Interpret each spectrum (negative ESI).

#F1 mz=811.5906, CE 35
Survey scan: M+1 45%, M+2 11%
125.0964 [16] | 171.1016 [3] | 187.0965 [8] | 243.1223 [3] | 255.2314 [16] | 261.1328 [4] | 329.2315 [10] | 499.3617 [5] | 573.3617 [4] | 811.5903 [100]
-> Ion C46H83O11-, likely [M-H]- of C46H84O11; structure open. Observed at 171 s.
Peak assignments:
  m/z 811.5903 precursor
  m/z 573.3617 C30H53O10-
  m/z 499.3617 C28H51O7-
  m/z 329.2315 C18H33O5-
  m/z 261.1328 C12H21O6-
  m/z 255.2314 C16H31O2-
  m/z 243.1223 C12H19O5-
  m/z 187.0965 C9H15O4-
  m/z 171.1016 C9H15O3-
  m/z 125.0964 C8H13O-

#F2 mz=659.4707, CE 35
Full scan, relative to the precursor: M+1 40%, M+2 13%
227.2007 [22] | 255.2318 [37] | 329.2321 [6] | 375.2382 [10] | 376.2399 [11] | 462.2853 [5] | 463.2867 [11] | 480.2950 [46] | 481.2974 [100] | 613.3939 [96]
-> Best ion formula, uncertain: C36H67O10-. Observed at 168 s.
Peak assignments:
  m/z 481.2974 C23H45O10-
  m/z 463.2867 C23H43O9-
  m/z 375.2382 C19H35O7-
  m/z 329.2321 C18H33O5-
  m/z 255.2318 C16H31O2-
  m/z 227.2007 C14H27O2-

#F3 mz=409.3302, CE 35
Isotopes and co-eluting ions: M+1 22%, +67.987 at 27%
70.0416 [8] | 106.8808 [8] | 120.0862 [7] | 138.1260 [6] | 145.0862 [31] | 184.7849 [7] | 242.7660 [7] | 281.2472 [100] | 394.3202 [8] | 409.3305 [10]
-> Ion C25H45O4-, likely [M-H]- of C25H46O4; structure open. A better scan would help confirm this. Observed at 168 s.
Peak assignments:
  m/z 409.3305 precursor
  m/z 281.2472 C18H33O2-
  m/z 145.0862 C7H13O3-

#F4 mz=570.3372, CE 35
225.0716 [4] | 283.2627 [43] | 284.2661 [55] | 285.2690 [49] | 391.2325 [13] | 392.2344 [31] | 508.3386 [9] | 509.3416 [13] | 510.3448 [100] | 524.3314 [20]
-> Best ion formula, uncertain: C26H53NO10P-. This ion alone may not settle the call. The spectrum may be mixed. Observed at 169 s.

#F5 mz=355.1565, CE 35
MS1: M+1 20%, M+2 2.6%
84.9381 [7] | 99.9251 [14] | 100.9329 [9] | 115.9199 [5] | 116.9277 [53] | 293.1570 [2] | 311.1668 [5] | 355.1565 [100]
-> Likely iron adduct ion: FeC17H31O4-. Observed at 167 s.

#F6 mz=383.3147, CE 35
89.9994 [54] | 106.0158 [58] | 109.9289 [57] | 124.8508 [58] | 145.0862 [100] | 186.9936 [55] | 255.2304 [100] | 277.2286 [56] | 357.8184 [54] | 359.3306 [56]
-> Best ion formula, uncertain: C23H43O4-. A better scan would help confirm this. Much of the strong signal is not assigned to this ion. The spectrum may be mixed. Observed at 169 s.

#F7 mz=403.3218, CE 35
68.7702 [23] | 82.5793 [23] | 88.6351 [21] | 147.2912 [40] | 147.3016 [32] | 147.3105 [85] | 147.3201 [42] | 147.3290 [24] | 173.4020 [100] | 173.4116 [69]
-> Best ion formula, uncertain: C26H43O3-. This ion alone may not settle the call. Much of the strong signal is not assigned to this ion. The spectrum may be mixed. Observed at 169 s.

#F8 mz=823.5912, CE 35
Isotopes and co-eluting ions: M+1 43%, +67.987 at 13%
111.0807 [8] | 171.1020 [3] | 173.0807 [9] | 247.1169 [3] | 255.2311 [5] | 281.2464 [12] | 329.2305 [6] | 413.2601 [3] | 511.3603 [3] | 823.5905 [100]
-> Ion C47H83O11-, likely [M-H]- of C47H84O11; structure open. Observed at 167 s.
Peak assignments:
  m/z 823.5905 precursor
  m/z 511.3603 C29H51O7-
  m/z 329.2305 C18H33O5-
  m/z 281.2464 C18H33O2-
  m/z 255.2311 C16H31O2-
  m/z 247.1169 C11H19O6-
  m/z 173.0807 C8H13O4-
  m/z 171.1020 C9H15O3-
  m/z 111.0807 C7H11O-

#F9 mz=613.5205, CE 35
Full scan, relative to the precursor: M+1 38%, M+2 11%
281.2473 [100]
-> Best ion formula, uncertain: C40H69O4-. Observed at 173 s.
Peak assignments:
  m/z 281.2473 C18H33O2-

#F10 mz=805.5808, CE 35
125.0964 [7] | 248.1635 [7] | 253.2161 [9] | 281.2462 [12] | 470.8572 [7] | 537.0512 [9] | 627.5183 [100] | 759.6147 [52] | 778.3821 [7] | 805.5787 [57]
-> Best ion formula, uncertain: C47H81O10-. This ion alone may not settle the call. The spectrum may be mixed. Observed at 172 s.
Peak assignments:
  m/z 805.5787 precursor
  m/z 281.2462 C18H33O2-
  m/z 253.2161 C16H29O2-
  m/z 125.0964 C8H13O-

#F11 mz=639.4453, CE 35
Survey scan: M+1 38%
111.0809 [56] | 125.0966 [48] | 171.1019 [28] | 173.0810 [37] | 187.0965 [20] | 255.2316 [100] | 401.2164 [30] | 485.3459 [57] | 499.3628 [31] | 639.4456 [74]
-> Best ion formula, uncertain: C36H63O9-. Observed at 169 s.
Peak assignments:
  m/z 639.4456 precursor
  m/z 499.3628 C28H51O7-
  m/z 485.3459 C27H49O7-
  m/z 401.2164 C20H33O8-
  m/z 255.2316 C16H31O2-
  m/z 187.0965 C9H15O4-
  m/z 173.0810 C8H13O4-
  m/z 171.1019 C9H15O3-
  m/z 125.0966 C8H13O-
  m/z 111.0809 C7H11O-

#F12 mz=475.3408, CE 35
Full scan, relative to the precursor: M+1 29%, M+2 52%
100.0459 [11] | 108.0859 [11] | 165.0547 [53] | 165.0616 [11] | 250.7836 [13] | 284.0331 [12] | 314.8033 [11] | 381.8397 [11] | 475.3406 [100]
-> Best ion formula, uncertain: C29H47O5-. A better scan would help confirm this. Observed at 168 s.

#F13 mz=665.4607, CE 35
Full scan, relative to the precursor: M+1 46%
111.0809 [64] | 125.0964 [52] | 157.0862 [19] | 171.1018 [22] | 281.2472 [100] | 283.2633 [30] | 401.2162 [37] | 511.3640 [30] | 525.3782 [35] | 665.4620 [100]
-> Best ion formula, uncertain: C38H65O9-. Observed at 170 s.
Peak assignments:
  m/z 665.4620 precursor
  m/z 525.3782 C30H53O7-
  m/z 511.3640 C29H51O7-
  m/z 401.2162 C20H33O8-
  m/z 283.2633 C18H35O2-
  m/z 281.2472 C18H33O2-
  m/z 171.1018 C9H15O3-
  m/z 157.0862 C8H13O3-
  m/z 125.0964 C8H13O-
  m/z 111.0809 C7H11O-

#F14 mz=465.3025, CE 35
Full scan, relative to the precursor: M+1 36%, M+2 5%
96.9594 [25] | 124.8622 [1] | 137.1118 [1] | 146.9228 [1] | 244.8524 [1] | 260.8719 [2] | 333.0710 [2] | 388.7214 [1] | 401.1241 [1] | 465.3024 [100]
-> Ion C27H45O4S-, likely [M-H]- of C27H46O4S; structure open. Class: Steroids and steroid derivatives. Observed at 171 s.
Peak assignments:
  m/z 465.3024 precursor
  m/z 96.9594 HO4S-
Possible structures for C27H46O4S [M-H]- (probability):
  44% cholesterol sulfate, CC(C)CCCC(C)C1CCC2C3CC=C4CC(OS(=O)(=O)O)CCC4(C)C3CCC12C
  56% not listed

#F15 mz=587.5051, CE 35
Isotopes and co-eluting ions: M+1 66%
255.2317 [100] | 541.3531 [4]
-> Best ion formula, uncertain: C38H67O4-. Observed at 167 s.
Peak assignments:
  m/z 255.2317 C16H31O2-

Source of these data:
Organism: Homo sapiens
Acquired on: Obitrap ID-X Tribrid
Sample metadata: method: HILIC, negative ESI, metabolomics; time: 2-10 days (fresh, pre-placement); clinical group: deceased body donor; material: tibial bone; decomposition stage: Fresh
Data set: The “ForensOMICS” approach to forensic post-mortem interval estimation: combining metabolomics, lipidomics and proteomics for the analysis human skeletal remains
